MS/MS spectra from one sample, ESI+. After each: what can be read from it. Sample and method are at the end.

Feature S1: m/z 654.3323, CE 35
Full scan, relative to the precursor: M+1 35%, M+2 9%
m/z 525.1813: 999 <C25H35O8P2+ (C8H19N lost)> / m/z 581.2438: 950 <C29H43O8P2+ (C4H11N lost)> / m/z 393.0867: 635 <C15H23O8P2+> / m/z 337.0242: 621 <C11H15O8P2+> / m/z 469.1183: 313 <C21H27O8P2+ (C12H27N lost)> / m/z 147.1169: 132 <C11H15+> / m/z 239.0470: 102 <C11H12O4P+> / m/z 57.0708: 69 <C4H9+ (*C(C)(C)C)> / m/z 83.0497: 53 <C5H7O+> / m/z 295.1103: 50 <C15H20O4P+> / m/z 413.0546: 40 / m/z 189.1638: 28 / m/z 637.3035: 27 / m/z 393.1389: 20 / m/z 337.0663: 19 / m/z 449.1507: 16 / m/z 133.1015: 15 / m/z 581.3156: 15
Which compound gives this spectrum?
[M+NH4]+ of C33H50O8P2, probably CC(C)(C)c1ccc(OP2(=O)OCC3(CO2)COP(=O)(Oc2ccc(C(C)(C)C)cc2C(C)(C)C)OC3)c(C(C)(C)C)c1. Observed at 205 s.
Candidates for C33H50O8P2 [M+NH4]+, with the chance of each: CC(C)(C)c1ccc(OP2(=O)OCC3(CO2)COP(=O)(Oc2ccc(C(C)(C)C)cc2C(C)(C)C)OC3)c(C(C)(C)C)c1 72% | other 28%

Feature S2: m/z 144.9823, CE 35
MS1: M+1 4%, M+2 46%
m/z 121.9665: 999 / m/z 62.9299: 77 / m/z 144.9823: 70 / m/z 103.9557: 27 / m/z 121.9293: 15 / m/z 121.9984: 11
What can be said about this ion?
Likely inorganic or metal-containing ion. Observed at 253 s.

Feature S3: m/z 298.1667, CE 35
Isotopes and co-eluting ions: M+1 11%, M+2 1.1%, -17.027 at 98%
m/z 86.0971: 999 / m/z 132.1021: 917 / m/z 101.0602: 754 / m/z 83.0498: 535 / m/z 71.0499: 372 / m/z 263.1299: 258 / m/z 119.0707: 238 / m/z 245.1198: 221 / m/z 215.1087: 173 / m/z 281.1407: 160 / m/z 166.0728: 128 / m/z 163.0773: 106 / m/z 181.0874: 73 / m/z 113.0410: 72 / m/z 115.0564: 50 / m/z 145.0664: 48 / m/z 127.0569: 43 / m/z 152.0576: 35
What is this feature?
Formula candidates: C12H28NO5S+ (score 0.11, explains 53%). Precursor loses NH3 to 281.1407, H2O + NH3 to 263.1299. Fragments with one fitting formula: 119.0707 C5H11O3+, 101.0602 C5H9O2+, 86.0971 C5H12N+, 83.0498 C5H7O+, 71.0499 C4H7O+. Often a marker: 86.0971 (leucine or isoleucine immonium); isomers are possible. Observed at 259 s.

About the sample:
Source: Mus musculus
Acquired on: Thermo Q Exactive Orbitrap
Time: embryonic day 10
Material: fetal heart
Health: diabetic pregnancy (hyperglycemic)
Treatment: 13C-glucose infusion of dam for 3 hours
Genotype: Akita diabetic dam
Sample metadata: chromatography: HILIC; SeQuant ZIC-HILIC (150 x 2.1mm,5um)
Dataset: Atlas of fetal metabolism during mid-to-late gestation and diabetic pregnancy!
